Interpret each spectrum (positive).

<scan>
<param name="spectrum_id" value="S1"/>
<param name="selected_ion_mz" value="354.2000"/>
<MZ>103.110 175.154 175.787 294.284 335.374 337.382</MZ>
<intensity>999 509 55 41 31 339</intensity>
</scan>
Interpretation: [M+Na]+ of C15H29N3O5; best candidate, uncertain: Marimastat, CNC(=O)C(NC(=O)C(CC(C)C)C(O)C(=O)NO)C(C)(C)C. Observed at 82.4 min.

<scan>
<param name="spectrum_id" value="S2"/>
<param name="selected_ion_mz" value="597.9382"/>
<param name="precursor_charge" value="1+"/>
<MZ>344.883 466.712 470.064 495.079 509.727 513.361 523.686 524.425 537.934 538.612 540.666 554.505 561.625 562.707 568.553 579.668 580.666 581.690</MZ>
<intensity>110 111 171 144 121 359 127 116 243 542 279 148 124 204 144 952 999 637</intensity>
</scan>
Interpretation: Likely inorganic or metal-containing ion. Observed at 78.3 min.

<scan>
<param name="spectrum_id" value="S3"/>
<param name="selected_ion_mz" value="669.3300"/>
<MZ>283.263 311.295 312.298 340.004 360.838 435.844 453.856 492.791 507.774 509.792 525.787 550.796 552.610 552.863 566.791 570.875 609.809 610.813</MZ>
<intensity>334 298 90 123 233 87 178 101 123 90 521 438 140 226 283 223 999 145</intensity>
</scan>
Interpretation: Tentative composition C34H55O9P2+. The call may need more than this one scan. Some main peaks are unassigned, so the spectrum may be mixed. Observed at 79.3 min.

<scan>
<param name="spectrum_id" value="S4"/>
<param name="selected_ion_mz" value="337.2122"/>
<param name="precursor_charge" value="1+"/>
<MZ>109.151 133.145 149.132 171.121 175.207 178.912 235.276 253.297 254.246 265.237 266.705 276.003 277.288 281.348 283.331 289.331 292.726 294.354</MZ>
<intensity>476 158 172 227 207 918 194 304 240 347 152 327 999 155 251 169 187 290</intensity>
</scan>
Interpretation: By mass alone: 149.132 C11H17+, 133.145 C5H17N4+. Observed at 86.6 min.

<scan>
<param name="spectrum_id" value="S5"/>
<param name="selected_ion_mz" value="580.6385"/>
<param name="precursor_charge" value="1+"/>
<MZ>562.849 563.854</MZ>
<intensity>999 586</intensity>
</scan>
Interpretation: Tentative composition C39H82NO+. A better scan would help confirm this. Observed at 75.0 min.

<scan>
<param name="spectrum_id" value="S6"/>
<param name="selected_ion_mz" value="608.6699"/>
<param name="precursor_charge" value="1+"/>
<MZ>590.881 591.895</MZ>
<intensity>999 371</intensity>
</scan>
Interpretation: Likely inorganic or metal-containing ion. A better scan would help confirm this. Observed at 86.9 min.

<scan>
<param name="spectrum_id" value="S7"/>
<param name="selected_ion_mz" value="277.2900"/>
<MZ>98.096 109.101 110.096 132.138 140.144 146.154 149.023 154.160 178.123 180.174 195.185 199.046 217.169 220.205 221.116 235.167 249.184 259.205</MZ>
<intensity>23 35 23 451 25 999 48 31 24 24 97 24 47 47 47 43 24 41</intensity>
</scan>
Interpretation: Not annotated. Observed at 88.7 min.

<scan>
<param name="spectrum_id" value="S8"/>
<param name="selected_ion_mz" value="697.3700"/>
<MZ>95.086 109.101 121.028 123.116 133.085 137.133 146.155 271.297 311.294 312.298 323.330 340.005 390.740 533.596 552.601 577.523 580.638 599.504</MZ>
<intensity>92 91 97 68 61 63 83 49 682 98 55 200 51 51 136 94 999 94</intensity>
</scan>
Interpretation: By mass alone: 137.133 C10H17+, 123.116 C9H15+, 109.101 C8H13+, 95.086 C7H11+. Observed at 83.5 min.

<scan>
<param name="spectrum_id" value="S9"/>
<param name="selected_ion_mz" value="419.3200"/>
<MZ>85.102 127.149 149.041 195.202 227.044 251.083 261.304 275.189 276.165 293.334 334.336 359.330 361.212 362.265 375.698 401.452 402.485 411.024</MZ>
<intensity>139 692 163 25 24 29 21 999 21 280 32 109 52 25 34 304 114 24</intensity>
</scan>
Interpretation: By mass alone: 127.149 C9H19+, 85.102 C6H13+. Observed at 86.4 min.

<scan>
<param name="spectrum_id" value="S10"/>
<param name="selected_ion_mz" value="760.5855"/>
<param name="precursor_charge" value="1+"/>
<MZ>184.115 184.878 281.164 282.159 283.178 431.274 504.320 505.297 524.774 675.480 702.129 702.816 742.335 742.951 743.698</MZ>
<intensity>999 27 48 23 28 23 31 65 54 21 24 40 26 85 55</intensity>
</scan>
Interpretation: Tentative composition C42H83NO8P+. A better scan would help confirm this. Some main peaks are unassigned, so the spectrum may be mixed. Observed at 81.1 min.

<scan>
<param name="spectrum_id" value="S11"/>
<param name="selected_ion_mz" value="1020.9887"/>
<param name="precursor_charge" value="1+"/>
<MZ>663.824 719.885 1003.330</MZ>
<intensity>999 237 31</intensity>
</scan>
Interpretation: Tentative composition C65H130NO6+. Observed at 75.8 min.

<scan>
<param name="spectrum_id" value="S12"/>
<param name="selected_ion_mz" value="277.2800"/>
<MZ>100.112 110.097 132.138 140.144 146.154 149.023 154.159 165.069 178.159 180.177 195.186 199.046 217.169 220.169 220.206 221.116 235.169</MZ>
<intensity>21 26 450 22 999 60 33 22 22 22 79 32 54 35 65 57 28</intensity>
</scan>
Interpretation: Unknown. Observed at 86.7 min.

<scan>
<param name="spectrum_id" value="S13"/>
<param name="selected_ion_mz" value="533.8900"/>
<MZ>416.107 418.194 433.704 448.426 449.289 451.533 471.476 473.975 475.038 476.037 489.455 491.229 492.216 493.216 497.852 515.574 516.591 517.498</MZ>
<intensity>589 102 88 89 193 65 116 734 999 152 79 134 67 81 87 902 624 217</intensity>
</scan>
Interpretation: Likely inorganic or metal-containing ion. A better scan would help confirm this. Observed at 87.4 min.

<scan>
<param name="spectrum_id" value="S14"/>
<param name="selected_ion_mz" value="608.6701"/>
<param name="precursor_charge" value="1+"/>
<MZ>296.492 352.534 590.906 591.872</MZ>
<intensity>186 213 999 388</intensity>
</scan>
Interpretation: Likely inorganic or metal-containing ion. A better scan would help confirm this. Observed at 81.7 min.

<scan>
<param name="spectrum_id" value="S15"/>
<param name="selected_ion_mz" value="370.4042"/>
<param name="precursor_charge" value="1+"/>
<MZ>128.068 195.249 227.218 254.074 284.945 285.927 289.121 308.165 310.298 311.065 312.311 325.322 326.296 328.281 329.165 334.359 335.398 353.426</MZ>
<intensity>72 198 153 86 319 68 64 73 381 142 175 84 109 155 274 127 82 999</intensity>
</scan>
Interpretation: Ion formula C24H52NO+; adduct and structure open. A better scan would help confirm this. Some main peaks are unassigned, so the spectrum may be mixed. Observed at 82.6 min.

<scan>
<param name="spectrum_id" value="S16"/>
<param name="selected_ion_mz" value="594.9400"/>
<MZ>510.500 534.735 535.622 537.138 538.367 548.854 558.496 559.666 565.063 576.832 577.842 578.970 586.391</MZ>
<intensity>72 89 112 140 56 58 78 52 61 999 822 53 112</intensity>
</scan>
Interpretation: Likely inorganic or metal-containing ion. Observed at 78.3 min.

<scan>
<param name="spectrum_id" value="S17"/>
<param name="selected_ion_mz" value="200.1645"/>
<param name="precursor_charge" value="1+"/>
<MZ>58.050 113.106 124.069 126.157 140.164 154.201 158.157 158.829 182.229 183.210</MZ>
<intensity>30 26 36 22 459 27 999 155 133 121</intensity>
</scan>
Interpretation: Tentative composition C11H22NO2+. Some main peaks are unassigned, so the spectrum may be mixed. Observed at 87.3 min.

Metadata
Sample origin: Homo sapiens
Instrument: LTQ Orbitrap Velos
This injection: method: lipidomics LC-MS/MS positive mode, HSS T3 column, LTQ Orbitrap Velos; material: primary human airway epithelial cells; treatment: mock infection; time: 36 h
Study: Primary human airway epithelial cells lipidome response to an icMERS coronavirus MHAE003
